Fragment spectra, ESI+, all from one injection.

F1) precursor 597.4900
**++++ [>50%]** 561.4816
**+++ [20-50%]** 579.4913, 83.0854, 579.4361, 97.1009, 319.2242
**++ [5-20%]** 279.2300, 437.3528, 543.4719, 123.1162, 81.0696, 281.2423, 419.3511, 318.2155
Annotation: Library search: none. Formula: undetermined. Low-mass fragments fit 123.1162 C9H15+, 97.1009 C7H13+, 83.0854 C6H11+, 81.0696 C6H9+.

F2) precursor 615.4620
**++++ [>50%]** 615.4602 [C36H64NaO6+ (precursor)]
**+++ [20-50%]** 337.2347 [C18H34NaO4+]
**++ [5-20%]** 281.2477 [C18H33O2+]
**+ [<5%]** 263.2366 [C18H31O+], 338.2374, 335.2193 [C18H32NaO4+], 245.2265 [C18H29+], 111.1162, 97.1010, 83.0854, 46.0656
Annotation: C36H64NaO6+; most likely C36H64O6 as [M+Na]+. No structure assigned. Another ion of the same compound would help confirm this.

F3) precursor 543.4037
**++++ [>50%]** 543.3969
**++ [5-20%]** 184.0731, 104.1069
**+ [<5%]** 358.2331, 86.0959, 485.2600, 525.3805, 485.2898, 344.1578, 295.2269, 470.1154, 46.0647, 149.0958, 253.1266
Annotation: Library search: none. Formula: undetermined. Low-mass fragments fit 149.0958 C10H13O+, 104.1069 C5H14NO+, 86.0959 C5H12N+, 46.0647 C2H8N+.

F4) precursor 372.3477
**++++ [>50%]** 97.1009 [C7H13+], 83.0856 [C6H11+], 69.0701 [C5H9+], 111.1157 [C8H15+]
**+++ [20-50%]** 71.0859 [C5H11+], 73.0466, 57.0702 [C4H9+], 81.0693 [C6H9+], 109.1005 [C8H13+], 95.0852 [C7H11+], 123.1160 [C9H15+], 141.1277 [C9H17O+], 139.1095, 85.1009 [C6H13+]
Annotation: Ion formula probably C22H46NO3+.

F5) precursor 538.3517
**++++ [>50%]** 104.1069 [C5H14NO+], 538.3492 [C26H53NO8P+ (precursor)]
**+++ [20-50%]** 363.2862
**++ [5-20%]** 184.0728 [C5H15NO4P+]
**+ [<5%]** 345.2745, 86.0953, 60.0806, 125.0005
Annotation: Likely the lipid LPC 18:1;O (C26H52NO8P, [M+H]+).

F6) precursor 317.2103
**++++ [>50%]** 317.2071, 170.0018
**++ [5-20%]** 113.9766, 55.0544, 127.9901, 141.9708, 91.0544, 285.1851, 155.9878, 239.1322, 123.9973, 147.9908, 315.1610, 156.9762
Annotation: Ion formula probably C18H30NaO3+. Another ion of the same compound would help confirm this.

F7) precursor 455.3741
**++++ [>50%]** 377.3415 [C25H45O2+ (C2H6O3 lost)]
**+++ [20-50%]** 401.3412 [C27H45O2+ (3 H2O lost)], 395.3511 [C25H47O3+ (C2H4O2 lost)], 419.3508 [C27H47O3+ (2 H2O lost)], 97.1004 [C7H13+], 391.3556 [C26H47O2+ (CH2O2 + H2O lost)]
**++ [5-20%]** 83.0853 [C6H11+], 95.0860 [C7H11+], 263.2361 [C18H31O+], 373.3453 [C26H45O+ (CH6O4 lost)], 57.0701 [C4H9+], 81.0691 [C6H9+], 69.0695 [C5H9+], 359.3304 [C25H43O+ (C2H8O4 lost)]
Annotation: C27H51O5+; most likely C27H50O5 as [M+H]+. No structure assigned.

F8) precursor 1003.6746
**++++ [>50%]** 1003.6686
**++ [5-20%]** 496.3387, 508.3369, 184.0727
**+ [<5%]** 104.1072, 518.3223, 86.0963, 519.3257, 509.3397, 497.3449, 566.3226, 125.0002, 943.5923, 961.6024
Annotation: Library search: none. Formula: undetermined. Low-mass fragments fit 104.1072 C5H14NO+, 86.0963 C5H12N+.

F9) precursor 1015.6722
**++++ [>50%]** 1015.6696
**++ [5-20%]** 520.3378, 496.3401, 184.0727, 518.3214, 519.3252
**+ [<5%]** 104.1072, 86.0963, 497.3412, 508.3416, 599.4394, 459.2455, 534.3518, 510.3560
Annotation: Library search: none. Formula: undetermined. Low-mass fragments fit 104.1072 C5H14NO+, 86.0963 C5H12N+.

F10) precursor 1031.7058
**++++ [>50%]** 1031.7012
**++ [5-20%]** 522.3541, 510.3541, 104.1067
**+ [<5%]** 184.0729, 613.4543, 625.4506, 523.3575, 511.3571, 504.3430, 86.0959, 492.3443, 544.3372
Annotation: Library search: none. Formula: undetermined. Low-mass fragments fit 104.1067 C5H14NO+, 86.0959 C5H12N+.

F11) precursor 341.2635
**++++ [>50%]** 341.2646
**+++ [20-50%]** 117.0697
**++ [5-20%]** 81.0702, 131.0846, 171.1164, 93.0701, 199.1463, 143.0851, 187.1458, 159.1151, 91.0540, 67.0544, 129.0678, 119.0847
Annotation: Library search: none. Formula: undetermined. Low-mass fragments fit 117.0697 C9H9+, 93.0701 C7H9+, 91.0540 C7H7+, 81.0702 C6H9+, 67.0544 C5H7+.

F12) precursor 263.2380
**++++ [>50%]** 81.0701 [C6H9+], 67.0543 [C5H7+]
**+++ [20-50%]** 95.0863 [C7H11+], 109.1017 [C8H13+], 147.1167 [C11H15+], 107.0853 [C8H11+], 57.0705 [C4H9+], 133.1003 [C10H13+], 123.1158 [C9H15+], 83.0855 [C6H11+], 119.0838, 121.1018 [C9H13+], 93.0701 [C7H9+], 245.2278
Annotation: Ion formula C18H31O+; adduct and structure open.

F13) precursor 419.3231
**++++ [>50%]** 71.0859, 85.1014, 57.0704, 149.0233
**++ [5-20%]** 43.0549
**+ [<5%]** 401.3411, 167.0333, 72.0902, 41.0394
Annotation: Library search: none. Formula: undetermined. Low-mass fragments fit 85.1014 C6H13+, 71.0859 C5H11+.

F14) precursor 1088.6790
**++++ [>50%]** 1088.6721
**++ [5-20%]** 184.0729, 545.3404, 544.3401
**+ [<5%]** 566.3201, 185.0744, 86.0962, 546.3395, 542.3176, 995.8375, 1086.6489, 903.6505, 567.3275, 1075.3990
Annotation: Ion formula C56H101N2O14P2+; adduct and structure open. The selected precursor is its M+1 isotope peak.

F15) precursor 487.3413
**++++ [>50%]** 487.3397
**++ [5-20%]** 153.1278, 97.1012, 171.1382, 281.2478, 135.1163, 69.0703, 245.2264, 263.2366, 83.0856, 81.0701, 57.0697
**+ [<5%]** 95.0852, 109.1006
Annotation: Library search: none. Formula: undetermined. Low-mass fragments fit 171.1382 C10H19O2+, 135.1163 C10H15+, 109.1006 C8H13+, 97.1012 C7H13+, 95.0852 C7H11+, 83.0856 C6H11+, 81.0701 C6H9+, 69.0703 C5H9+, 57.0697 C4H9+.

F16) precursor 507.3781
**++++ [>50%]** 507.3757 [C27H52N2NaO5+ (precursor)], 475.3507 [C26H48N2NaO4+ (CH4O lost)]
**++ [5-20%]** 476.3526
**+ [<5%]** 249.1940 [C13H26N2NaO+], 331.2593
Annotation: Ion formula probably C27H52N2NaO5+.
Structure candidates for C27H52N2O5 [M+Na]+, most likely first: CCCCCCCCCCCCCC=CC(O)C(CO)NC(=O)CCCCCCNC(=O)OC: 11% | not listed: 89%

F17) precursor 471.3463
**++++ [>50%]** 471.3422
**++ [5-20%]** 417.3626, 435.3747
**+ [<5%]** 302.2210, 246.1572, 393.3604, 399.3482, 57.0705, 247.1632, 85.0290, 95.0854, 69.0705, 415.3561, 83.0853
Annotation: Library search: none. Formula: undetermined. Low-mass fragments fit 95.0854 C7H11+, 83.0853 C6H11+.

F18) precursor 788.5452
**++++ [>50%]** 788.5419 [C42H79NO10P+ (precursor)], 184.0731 [C5H15NO4P+]
**+ [<5%]** 770.5317, 86.0968, 104.1060
Annotation: Likely the lipid PS 36:2 (C42H78NO10P, [M+H]+).

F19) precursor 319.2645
**++++ [>50%]** 245.2245, 133.1014 [C10H13+], 93.0695 [C7H9+], 105.0690 [C8H9+], 147.1162 [C11H15+]
**+++ [20-50%]** 121.1015 [C9H13+], 69.0706 [C5H9+], 161.0953 [C11H13O+], 171.1157 [C13H15+], 119.0849 [C9H11+], 107.0848 [C8H11+], 67.0543 [C5H7+], 57.0702 [C4H9+], 131.0851 [C10H11+]
Annotation: Ion formula C21H35O2+; adduct and structure open.

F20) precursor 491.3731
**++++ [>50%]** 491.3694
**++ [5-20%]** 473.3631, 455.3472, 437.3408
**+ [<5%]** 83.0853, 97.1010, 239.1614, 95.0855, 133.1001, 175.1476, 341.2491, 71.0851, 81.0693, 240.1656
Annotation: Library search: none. Formula: undetermined. Precursor loses 3 H2O to 437.3408. Low-mass fragments fit 97.1010 C7H13+, 95.0855 C7H11+, 83.0853 C6H11+, 81.0693 C6H9+, 71.0851 C5H11+.

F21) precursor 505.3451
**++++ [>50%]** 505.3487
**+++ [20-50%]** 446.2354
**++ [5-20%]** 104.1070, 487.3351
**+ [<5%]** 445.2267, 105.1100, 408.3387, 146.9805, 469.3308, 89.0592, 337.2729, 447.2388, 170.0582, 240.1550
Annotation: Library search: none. Formula: undetermined. Low-mass fragments fit 104.1070 C5H14NO+, 89.0592 C4H9O2+.

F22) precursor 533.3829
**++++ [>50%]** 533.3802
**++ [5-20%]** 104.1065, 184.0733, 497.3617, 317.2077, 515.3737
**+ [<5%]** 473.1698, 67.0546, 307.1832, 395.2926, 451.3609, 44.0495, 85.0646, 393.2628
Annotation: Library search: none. Formula: undetermined. Low-mass fragments fit 104.1065 C5H14NO+, 85.0646 C5H9O+, 67.0546 C5H7+, 44.0495 C2H6N+.

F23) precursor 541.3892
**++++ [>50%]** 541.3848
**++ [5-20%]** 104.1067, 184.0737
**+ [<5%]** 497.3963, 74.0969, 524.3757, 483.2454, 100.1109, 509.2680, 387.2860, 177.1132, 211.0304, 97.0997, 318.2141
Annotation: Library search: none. Formula: undetermined. Precursor loses CO2 to 497.3963. Low-mass fragments fit 104.1067 C5H14NO+.

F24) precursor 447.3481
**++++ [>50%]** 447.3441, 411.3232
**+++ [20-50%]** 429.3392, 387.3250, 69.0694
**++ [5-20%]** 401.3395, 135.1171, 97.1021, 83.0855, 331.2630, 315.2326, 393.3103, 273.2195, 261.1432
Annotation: Ion formula C28H47O4+; adduct and structure open.

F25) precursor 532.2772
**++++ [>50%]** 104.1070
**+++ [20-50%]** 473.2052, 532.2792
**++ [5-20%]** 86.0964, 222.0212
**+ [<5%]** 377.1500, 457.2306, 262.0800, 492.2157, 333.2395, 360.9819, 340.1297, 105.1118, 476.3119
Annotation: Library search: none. Formula: undetermined. Low-mass fragments fit 104.1070 C5H14NO+, 86.0964 C5H12N+.

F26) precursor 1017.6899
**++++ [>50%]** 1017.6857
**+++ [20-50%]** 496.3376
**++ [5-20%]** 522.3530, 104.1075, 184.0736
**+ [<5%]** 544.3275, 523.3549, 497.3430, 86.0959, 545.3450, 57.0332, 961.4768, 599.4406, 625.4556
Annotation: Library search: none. Formula: undetermined. Low-mass fragments fit 86.0959 C5H12N+, 57.0332 C3H5O+.

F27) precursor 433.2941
**++++ [>50%]** 265.1783, 247.1672 [C14H24NaO2+]
**+++ [20-50%]** 191.1046 [C10H16NaO2+], 209.1150 [C10H18NaO3+]
**++ [5-20%]** 245.1518 [C14H22NaO2+], 433.2899 [C24H42NaO5+ (precursor)], 415.3219, 97.1000, 239.1605, 163.1474 [C12H19+], 191.1362
**+ [<5%]** 397.3123, 282.1570, 109.0999
Annotation: C24H42NaO5+; most likely C24H42O5 as [M+Na]+. No structure assigned.
Structure candidates for C24H42O5 [M+Na]+, most likely first: 3-(3-hydroxytetradec-2-enoyloxy)dec-2-enoic acid, CCCCCCCCCCCC(O)=CC(=O)OC(=CC(=O)O)CCCCCCC: 41% | 3-(3-hydroxydec-2-enoyloxy)tetradec-2-enoic acid, CCCCCCCCCCCC(=CC(=O)O)OC(=O)C=C(O)CCCCCCC: 28% | not listed: 31%

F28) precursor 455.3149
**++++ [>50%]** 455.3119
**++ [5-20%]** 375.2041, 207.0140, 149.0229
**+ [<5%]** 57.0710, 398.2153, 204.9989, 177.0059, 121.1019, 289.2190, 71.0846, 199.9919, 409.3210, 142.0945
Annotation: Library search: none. Formula: undetermined.

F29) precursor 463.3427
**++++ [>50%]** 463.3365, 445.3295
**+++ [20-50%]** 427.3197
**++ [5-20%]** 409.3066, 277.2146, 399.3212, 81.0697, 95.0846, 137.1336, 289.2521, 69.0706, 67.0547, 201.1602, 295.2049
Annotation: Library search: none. Formula: undetermined. Precursor loses H2O to 445.3295, 2 H2O to 427.3197. Low-mass fragments fit 81.0697 C6H9+, 67.0547 C5H7+.

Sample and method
Species: Homo sapiens
Mass spectrometer: 6545 Q-TOF LC/MS
Sample metadata: dose: 50 uL injection
Dataset: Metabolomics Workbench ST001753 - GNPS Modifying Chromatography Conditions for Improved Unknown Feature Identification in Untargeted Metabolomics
